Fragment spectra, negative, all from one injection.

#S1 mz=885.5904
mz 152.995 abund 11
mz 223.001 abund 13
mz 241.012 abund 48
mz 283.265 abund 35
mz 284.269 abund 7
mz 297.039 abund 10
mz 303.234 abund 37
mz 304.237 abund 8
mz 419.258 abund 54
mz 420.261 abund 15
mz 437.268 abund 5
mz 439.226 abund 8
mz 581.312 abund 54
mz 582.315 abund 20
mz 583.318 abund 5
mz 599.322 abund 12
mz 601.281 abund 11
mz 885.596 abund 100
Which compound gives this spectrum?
Ion formula probably C48H86O12P-. The spectrum may be mixed. RT 572 s.

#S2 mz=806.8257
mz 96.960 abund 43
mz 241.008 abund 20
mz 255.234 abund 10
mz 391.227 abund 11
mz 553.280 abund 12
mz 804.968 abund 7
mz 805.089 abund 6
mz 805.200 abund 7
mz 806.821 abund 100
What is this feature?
Reads as multiply charged ion. Another ion of the same compound would help confirm this. The spectrum may be mixed. RT 560 s.

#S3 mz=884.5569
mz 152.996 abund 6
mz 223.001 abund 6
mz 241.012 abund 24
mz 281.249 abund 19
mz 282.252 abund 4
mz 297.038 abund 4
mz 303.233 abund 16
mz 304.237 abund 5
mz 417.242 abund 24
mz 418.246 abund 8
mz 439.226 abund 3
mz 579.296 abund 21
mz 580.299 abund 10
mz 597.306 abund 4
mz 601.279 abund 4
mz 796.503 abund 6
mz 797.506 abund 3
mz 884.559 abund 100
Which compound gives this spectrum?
No formula scored well. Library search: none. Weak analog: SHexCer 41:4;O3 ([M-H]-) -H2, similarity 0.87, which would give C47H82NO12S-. The spectrum may be mixed. RT 544 s.

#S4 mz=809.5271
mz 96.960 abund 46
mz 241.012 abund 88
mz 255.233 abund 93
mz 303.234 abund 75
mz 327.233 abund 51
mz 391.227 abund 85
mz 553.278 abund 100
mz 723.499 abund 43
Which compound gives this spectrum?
Fragment formulas: 553.278 C25H46O11P-, 255.233 C16H31O2-. Likely the lipid PI 32:0 (C41H79O13P, [M-H]-). The spectrum may be mixed. RT 562 s.

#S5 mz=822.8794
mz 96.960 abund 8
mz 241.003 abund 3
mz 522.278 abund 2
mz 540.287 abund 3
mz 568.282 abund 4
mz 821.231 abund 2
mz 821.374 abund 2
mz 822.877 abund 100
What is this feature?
Reads as multiply charged ion. Another ion of the same compound would help confirm this. The spectrum may be mixed. RT 549 s.

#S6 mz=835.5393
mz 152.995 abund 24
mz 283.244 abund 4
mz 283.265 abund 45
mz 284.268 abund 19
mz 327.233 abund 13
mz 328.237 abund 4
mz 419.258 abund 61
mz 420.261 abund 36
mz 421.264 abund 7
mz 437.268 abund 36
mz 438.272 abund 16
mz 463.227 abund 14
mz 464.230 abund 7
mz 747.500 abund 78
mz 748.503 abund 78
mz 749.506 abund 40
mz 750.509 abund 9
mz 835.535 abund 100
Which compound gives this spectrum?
Likely the lipid PS 40:6 (C46H78NO10P, [M-H]-). The selected precursor is its M+1 isotope peak. The spectrum may be mixed. RT 566 s.

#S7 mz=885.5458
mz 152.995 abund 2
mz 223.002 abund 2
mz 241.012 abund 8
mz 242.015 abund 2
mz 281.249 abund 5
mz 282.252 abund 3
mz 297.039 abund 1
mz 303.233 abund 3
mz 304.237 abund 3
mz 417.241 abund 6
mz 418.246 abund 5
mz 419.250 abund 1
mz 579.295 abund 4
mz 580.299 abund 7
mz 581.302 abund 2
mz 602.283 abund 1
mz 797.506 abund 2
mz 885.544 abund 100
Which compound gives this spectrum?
Tentatively the lipid PI 38:5 (C47H81O13P, [M-H]-). The selected precursor is its M+2 isotope peak. The spectrum may be mixed. RT 543 s.

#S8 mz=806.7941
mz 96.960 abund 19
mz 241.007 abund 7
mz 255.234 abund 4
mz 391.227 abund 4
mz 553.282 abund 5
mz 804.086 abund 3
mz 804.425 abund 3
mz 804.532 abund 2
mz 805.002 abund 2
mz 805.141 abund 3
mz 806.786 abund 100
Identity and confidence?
Reads as multiply charged ion. Another ion of the same compound would help confirm this. The spectrum may be mixed. RT 559 s.

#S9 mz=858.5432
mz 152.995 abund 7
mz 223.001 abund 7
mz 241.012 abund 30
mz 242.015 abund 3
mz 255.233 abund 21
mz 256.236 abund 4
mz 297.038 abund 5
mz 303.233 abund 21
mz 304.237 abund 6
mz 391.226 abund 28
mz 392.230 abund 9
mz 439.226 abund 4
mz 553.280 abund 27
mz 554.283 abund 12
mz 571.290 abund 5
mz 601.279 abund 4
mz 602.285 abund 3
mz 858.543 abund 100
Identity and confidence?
No formula scored well. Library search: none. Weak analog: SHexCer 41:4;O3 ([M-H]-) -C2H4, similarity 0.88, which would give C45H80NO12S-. The spectrum may be mixed. RT 542 s.

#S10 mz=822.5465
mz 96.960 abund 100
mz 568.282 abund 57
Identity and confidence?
Fragments: 568.282 C25H46NO11S-, 96.960 HO4S-. Tentatively the lipid SHexCer 36:1;O3 (C42H81NO12S, [M-H]-). The spectrum may be mixed. RT 556 s.

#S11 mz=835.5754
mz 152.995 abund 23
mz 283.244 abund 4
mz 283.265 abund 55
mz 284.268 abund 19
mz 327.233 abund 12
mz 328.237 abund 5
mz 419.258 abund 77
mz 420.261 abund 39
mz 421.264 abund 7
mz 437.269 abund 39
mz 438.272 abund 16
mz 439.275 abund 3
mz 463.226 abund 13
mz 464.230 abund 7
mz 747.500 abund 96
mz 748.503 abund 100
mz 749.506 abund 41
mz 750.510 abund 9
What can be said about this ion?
Assigned ions: 747.500 C43H72O8P-, 283.265 C18H35O2-, 152.995 C3H6O5P-. Ion formula probably C44H84O12P-. Likely class: Glycerophospholipids. The spectrum may be mixed. RT 573 s.

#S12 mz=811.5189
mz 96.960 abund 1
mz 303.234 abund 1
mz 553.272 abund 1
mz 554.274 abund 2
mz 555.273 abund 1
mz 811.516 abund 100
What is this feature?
Ion formula probably C44H76O11P-. This scan alone may not settle the call. The spectrum may be mixed. RT 567 s.

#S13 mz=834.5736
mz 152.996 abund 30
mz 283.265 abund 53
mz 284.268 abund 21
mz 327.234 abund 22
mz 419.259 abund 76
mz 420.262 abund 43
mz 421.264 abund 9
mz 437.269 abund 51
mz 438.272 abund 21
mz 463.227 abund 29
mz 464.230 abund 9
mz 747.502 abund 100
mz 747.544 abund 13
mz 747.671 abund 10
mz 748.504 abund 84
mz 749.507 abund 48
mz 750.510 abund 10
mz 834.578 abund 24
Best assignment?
No formula scored well. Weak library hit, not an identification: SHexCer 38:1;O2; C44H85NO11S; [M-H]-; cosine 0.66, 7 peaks. The spectrum may be mixed. RT 569 s.

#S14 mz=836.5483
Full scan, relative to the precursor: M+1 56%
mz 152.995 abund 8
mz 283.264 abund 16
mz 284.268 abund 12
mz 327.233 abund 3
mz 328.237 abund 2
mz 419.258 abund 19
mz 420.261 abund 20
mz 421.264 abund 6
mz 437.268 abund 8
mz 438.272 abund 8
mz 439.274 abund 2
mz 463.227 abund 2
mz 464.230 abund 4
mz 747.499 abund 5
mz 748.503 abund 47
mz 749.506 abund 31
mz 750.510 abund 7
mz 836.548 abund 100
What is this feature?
Main product ions: 463.227 C25H36O6P-, 283.264 C18H35O2-, 152.995 C3H6O5P-. Ion formula probably C46H79NO10P-. RT 566 s.

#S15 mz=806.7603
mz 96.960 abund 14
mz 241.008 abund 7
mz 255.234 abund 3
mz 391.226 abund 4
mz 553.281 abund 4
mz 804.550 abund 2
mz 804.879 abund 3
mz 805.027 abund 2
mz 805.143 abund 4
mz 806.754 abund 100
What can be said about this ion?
Reads as multiply charged ion. Another ion of the same compound would help confirm this. The spectrum may be mixed. RT 559 s.

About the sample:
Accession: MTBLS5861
